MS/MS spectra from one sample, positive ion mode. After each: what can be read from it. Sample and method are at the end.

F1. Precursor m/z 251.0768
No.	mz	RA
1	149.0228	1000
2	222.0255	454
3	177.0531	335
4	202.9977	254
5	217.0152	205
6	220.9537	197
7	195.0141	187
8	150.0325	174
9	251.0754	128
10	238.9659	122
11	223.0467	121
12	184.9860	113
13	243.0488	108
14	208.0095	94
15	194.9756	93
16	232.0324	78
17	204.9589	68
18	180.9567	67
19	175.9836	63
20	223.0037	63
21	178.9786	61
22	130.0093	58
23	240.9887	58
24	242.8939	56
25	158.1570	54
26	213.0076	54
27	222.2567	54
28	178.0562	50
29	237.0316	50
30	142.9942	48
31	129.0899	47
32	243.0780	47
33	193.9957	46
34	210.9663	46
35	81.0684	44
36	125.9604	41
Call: Best ion formula, uncertain: C10H11N4O4+. RT 4.7 min.

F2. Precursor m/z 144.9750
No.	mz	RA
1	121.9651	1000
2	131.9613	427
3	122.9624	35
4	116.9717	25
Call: Reads as inorganic or metal-containing ion. Estimated probability 0.80. RT 10.5 min.

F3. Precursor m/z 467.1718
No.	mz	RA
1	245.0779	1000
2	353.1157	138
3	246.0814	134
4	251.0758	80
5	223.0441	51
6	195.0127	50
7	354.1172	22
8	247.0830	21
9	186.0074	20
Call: Reads as metal adduct ion. Estimated probability 0.59. RT 4.7 min.

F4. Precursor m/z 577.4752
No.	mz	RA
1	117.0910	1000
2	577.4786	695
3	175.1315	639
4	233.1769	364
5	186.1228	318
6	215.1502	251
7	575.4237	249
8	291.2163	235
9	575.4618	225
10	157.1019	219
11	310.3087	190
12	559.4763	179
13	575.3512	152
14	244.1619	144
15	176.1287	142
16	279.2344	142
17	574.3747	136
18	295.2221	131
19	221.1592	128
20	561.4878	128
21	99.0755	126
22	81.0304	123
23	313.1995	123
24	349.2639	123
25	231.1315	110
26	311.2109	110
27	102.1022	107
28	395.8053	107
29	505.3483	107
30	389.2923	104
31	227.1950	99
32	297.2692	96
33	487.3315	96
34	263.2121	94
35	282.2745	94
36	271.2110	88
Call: By mass alone: 117.0910 C6H13O2+, 102.1022 C4H12N3+. RT 9.1 min.

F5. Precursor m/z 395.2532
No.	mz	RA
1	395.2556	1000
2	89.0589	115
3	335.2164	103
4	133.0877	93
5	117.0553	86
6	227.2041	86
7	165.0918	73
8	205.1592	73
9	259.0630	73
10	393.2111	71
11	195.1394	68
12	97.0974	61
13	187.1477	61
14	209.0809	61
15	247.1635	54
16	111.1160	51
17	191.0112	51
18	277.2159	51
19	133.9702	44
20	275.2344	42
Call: Best ion formula, uncertain: C24H36NaO3+. This ion alone may not settle the call. RT 6.6 min.

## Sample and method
Organism: Homo sapiens
Mass spectrometer: maXis impact HD
This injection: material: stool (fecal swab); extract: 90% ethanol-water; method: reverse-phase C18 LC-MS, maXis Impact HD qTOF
Project: American Gut Phase 1 - Metabolomics
